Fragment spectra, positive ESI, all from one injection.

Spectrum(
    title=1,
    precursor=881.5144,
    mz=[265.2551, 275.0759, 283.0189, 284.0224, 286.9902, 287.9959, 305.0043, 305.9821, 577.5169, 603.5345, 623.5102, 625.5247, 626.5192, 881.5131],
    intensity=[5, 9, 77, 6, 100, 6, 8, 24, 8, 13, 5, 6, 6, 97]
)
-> Tentatively the lipid PI 36:4 (C45H79O13P, [M+Na]+). Another ion of the same compound would help confirm this. (p = 0.53). Elutes at 585 s.
Assigned peaks: 275.0759 = C11H15O8+ | 283.0189 = C6H13NaO9P+ | 305.0043 = C8H11NaO9P+ | 577.5169 = C35H70NaO4+ | 623.5102 = C34H71O9+ | 881.5131 = C45H79NaO13P+ (precursor)

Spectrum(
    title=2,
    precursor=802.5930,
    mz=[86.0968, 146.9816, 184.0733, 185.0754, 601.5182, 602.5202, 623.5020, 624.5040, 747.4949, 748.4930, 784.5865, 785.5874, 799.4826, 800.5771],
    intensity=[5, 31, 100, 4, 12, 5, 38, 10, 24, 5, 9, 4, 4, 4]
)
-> C44H85NO9P+; most likely C44H84NO9P as [M+H]+. No structure assigned. Likely class: Glycerophospholipids. (p = 0.87). Elutes at 487 s.
Assigned peaks: 86.0968 = C5H12N+ | 184.0733 = C5H15NO4P+ | 601.5182 = C39H69O4+ | 623.5020 = C34H72O7P+ | 784.5865 = C44H83NO8P+ loss of H2O

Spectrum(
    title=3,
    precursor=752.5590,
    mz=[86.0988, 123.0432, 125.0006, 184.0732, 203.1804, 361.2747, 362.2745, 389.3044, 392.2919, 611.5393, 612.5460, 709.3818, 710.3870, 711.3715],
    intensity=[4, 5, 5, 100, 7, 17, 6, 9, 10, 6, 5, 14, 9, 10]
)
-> Ion formula C43H79NO7P+; adduct and structure open. Likely class: Glycerophospholipids. This scan alone may not settle the call. (p = 0.95). Elutes at 698 s.
Assigned peaks: 125.0006 = C2H6O4P+ | 184.0732 = C5H15NO4P+ | 203.1804 = C15H23+ | 361.2747 = C23H37O3+ | 389.3044 = C25H41O3+ | 392.2919 = C20H43NO4P+ | 611.5393 = C41H71O3+

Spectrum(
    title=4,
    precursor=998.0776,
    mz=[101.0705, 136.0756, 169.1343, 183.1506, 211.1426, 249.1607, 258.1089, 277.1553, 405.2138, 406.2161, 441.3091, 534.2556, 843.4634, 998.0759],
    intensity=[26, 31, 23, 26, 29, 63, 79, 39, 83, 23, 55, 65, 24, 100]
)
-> Low-mass fragments fit 169.1343 C9H17N2O+, 136.0756 C8H10NO+. Possible markers: 136.0756 (tyrosine immonium). Elutes at 308 s.

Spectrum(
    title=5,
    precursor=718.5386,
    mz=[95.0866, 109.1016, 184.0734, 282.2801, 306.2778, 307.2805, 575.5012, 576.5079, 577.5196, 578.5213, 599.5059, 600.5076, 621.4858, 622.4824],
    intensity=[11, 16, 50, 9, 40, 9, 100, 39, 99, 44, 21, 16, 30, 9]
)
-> Ion formula C39H77NO8P+; adduct and structure open. Elutes at 582 s.

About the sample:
Source given for the study: food metagenome
Instrument: maXis
Preparation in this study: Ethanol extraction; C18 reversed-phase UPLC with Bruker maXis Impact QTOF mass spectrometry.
Material: food
Extract: ethanol
Method: C18 RP-UPLC, Bruker maXis Impact QTOF
Project: ONR - Human Diet - QTOF
